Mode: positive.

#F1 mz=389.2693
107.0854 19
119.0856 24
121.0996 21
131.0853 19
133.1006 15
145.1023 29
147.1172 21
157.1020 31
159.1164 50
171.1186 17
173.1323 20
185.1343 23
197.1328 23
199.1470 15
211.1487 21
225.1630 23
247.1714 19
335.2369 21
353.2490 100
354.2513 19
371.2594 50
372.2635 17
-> Neutral losses: H2O to 371.2594, 2 H2O to 353.2490, 3 H2O to 335.2369. Fragments: 371.2594 C24H35O3+, 353.2490 C24H33O2+, 159.1164 C12H15+, 157.1020 C12H13+, 145.1023 C11H13+, 119.0856 C9H11+. Likely CC(CCC(=O)O)C1CCC2C3C(O)C(O)C4CC(O)CCC4(C)C3CC(O)C12C or a close isomer (C24H40O6, [M+H-2H2O]+). RT = 220 s.
Ranked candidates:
  3beta,7alpha,12alpha-Trihydroxychol-5-en-24-oic Acid, CC(CCC(=O)O)C1CCC2C3C(O)C=C4CC(O)CCC4(C)C3CC(O)C12C as [M+H-H2O]+, p=11%
  CC(CCC(=O)O)C1CCC2C3C(O)C(O)C4CC(O)CCC4(C)C3CC(O)C12C as [M+H-2H2O]+, p=5%
  CC(CCC(=O)O)C1CCC2C3C(=O)C(O)C4CC(O)CCC4(C)C3CCC12C as [M+H-H2O]+, p=4%
  none of these, p=80%

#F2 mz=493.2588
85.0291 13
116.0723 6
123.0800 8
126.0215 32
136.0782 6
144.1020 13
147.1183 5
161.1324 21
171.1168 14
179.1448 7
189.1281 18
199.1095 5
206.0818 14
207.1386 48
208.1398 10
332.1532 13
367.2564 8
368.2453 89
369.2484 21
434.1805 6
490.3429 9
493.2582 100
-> Low-mass fragments fit 116.0723 C5H10NO2+, 85.0291 C4H5O2+. RT = 224 s

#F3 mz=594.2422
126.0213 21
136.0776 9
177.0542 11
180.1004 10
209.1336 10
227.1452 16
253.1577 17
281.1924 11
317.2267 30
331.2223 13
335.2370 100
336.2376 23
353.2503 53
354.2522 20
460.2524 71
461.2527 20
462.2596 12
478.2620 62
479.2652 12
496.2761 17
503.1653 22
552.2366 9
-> Fragments: 496.2761 C26H42NO6S+, 335.2370 C24H31O+, 317.2267 C24H29+, 126.0213 C2H8NO3S+. C26H44NO10S2+; most likely C26H43NO10S2 as [M+H]+. No structure assigned. Class: Steroids and steroid derivatives. RT = 225 s.
Ranked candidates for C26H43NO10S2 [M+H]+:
  CC(CCC(=O)NCCS(=O)(=O)O)C1CCC2C3C(=O)CC4CC(OS(=O)(=O)O)CCC4(C)C3CC(O)C12C (in silico), p=4%
  CC(CCC(=O)NCCS(=O)(=O)O)C1CCC2C3C(OS(=O)(=O)O)CC4CC(=O)CCC4(C)C3CC(O)C12C (in silico), p=3%
  CC(CCC(=O)NCCS(=O)(=O)O)C1CCC2C3C(O)CC4CC(=O)CCC4(C)C3CC(OS(=O)(=O)O)C12C (in silico), p=3%
  none of these, p=90%

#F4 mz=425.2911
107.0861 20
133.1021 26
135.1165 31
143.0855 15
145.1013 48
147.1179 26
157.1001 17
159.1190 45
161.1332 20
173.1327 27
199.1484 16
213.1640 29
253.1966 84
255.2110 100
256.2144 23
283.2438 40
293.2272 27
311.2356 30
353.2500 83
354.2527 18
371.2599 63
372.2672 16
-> Neutral losses: 3 H2O to 371.2599. Fragment formulas: 371.2599 C24H35O3+, 353.2500 C24H33O2+, 159.1190 C12H15+, 145.1013 C11H13+. C24H41O6+; most likely C24H40O6 as [M+H]+. No structure assigned. Class: Steroids and steroid derivatives. RT = 236 s

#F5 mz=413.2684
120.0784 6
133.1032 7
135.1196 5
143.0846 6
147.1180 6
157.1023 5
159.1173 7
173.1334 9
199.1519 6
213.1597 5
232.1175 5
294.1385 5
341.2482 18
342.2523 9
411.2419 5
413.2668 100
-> C24H38NaO4+; most likely C24H38O4 as [M+Na]+. No structure assigned. Class: Steroids and steroid derivatives. This ion alone may not settle the call. RT = 253 s

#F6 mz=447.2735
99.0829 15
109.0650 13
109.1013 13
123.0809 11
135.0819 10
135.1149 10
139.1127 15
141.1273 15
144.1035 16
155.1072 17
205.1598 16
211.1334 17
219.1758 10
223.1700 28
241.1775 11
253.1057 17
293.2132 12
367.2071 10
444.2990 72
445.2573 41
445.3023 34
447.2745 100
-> Not annotated. RT = 255 s

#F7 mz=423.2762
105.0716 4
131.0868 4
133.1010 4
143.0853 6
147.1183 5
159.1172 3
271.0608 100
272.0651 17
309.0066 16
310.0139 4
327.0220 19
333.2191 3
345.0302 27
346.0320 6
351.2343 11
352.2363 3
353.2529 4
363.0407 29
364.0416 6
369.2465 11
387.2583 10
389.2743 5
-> Neutral losses: 3 H2O to 369.2465. Ion formula probably C24H39O6+. This ion alone may not settle the call. Much of the strong signal is not assigned to this ion. RT = 261 s

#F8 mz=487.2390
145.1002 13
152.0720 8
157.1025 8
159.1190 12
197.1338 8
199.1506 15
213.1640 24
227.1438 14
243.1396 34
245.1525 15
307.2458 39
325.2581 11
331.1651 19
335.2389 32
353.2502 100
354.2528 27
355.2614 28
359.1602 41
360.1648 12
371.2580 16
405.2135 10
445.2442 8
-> C24H39O8S+; most likely C24H38O8S as [M+H]+. No structure assigned. Class: Steroids and steroid derivatives. RT = 267 s

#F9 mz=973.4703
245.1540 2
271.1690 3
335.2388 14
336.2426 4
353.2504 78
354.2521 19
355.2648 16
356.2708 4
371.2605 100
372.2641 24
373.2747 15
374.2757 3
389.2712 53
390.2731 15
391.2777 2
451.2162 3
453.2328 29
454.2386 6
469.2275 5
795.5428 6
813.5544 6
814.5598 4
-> C48H77O16S2+; most likely C24H38O8S as [2M+H]+. No structure assigned. Class: Steroids and steroid derivatives. This ion alone may not settle the call. RT = 269 s

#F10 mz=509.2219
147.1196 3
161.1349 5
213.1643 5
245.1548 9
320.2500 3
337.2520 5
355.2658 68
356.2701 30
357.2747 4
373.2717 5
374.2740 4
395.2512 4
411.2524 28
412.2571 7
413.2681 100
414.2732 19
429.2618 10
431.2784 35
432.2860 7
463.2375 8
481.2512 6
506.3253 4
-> Peaks explained: 429.2618 C24H38NaO5+, 413.2681 C24H38NaO4+, 411.2524 C24H36NaO4+, 373.2717 C22H38NaO3+, 355.2658 C22H36NaO2+. Ion formula probably C24H38NaO8S+. RT = 271 s.
Ranked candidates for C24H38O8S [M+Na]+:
  CC(CCC(=O)O)C1CCC2C3C(OS(=O)(=O)O)CC4CC(=O)CCC4(C)C3CC(O)C12C, p=35%
  none of these, p=65%

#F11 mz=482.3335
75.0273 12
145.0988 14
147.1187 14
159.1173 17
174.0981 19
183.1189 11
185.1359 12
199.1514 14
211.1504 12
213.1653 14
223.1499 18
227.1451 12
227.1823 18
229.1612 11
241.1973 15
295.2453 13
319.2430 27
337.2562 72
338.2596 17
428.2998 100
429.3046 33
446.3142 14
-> Neutral losses: 2 H2O to 446.3142, 3 H2O to 428.2998. Peaks explained: 428.2998 C27H42NOS+, 319.2430 C24H31+, 223.1499 C17H19+. Tentatively CSCCNC(=O)CCC(C)C1CCC2C3C(O)CC4CC(O)CCC4(C)C3CC(O)C12C or a related isomer (C27H47NO4S, [M+H]+). Class: Steroids and steroid derivatives. RT = 287 s.
Ranked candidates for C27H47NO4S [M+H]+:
  CSCCNC(=O)CCC(C)C1CCC2C3C(O)CC4CC(O)CCC4(C)C3CC(O)C12C, p=32%
  CSCCNC(=O)CCC(C)C1CCC2C3C(O)C(O)C4CC(O)CCC4(C)C3CCC12C, p=9%
  none of these, p=59%

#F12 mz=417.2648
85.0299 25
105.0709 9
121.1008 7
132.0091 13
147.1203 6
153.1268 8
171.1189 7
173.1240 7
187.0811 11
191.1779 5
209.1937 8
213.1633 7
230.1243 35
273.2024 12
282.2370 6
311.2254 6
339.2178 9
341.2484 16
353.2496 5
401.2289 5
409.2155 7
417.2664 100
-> Neutral losses: CH2O2 + H2O to 353.2496, C6H6 to 339.2178. Low-mass fragments fit 105.0709 C8H9+, 85.0299 C4H5O2+. RT = 292 s

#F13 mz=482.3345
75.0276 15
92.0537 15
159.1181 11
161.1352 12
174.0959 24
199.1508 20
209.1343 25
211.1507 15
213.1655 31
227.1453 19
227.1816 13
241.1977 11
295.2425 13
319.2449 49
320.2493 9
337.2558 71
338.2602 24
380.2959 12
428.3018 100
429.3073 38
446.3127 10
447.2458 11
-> Neutral losses: 3 H2O to 428.3018. Peaks explained: 428.3018 C27H42NOS+, 213.1655 C16H21+, 209.1343 C16H17+, 174.0959 C8H16NOS+, 92.0537 C3H10NS+, 75.0276 C3H7S+. Tentatively CSCCNC(=O)CCC(C)C1CCC2C3C(O)CC4CC(O)CCC4(C)C3CC(O)C12C or a related isomer (C27H47NO4S, [M+H]+). RT = 324 s.
Ranked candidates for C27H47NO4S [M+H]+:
  CSCCNC(=O)CCC(C)C1CCC2C3C(O)CC4CC(O)CCC4(C)C3CC(O)C12C, p=48%
  CSCCNC(=O)CCC(C)C1CCC2C3C(O)C(O)C4CC(O)CCC4(C)C3CCC12C, p=9%
  none of these, p=43%

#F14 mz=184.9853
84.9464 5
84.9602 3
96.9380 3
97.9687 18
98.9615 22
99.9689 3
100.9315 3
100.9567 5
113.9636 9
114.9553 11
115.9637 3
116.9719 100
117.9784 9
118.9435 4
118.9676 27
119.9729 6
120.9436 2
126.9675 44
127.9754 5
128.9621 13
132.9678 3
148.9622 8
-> Likely inorganic or metal-containing ion. RT = 733 s

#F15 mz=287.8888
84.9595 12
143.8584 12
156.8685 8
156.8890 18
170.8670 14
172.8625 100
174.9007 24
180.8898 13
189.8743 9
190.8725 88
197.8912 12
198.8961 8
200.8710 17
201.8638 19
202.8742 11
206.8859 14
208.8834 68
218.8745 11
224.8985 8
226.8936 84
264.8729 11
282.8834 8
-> Likely inorganic or metal-containing ion. RT = 735 s

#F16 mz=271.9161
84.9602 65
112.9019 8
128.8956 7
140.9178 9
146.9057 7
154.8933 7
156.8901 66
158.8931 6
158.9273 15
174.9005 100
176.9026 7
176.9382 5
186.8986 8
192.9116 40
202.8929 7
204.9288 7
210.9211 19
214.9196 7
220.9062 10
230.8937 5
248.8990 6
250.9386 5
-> Likely inorganic or metal-containing ion. RT = 738 s

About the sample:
Species: Acinonyx jubatus
Mass spectrometer: maXis
Run details: health: healthy; treatment: Special Beef diet; material: feces
Data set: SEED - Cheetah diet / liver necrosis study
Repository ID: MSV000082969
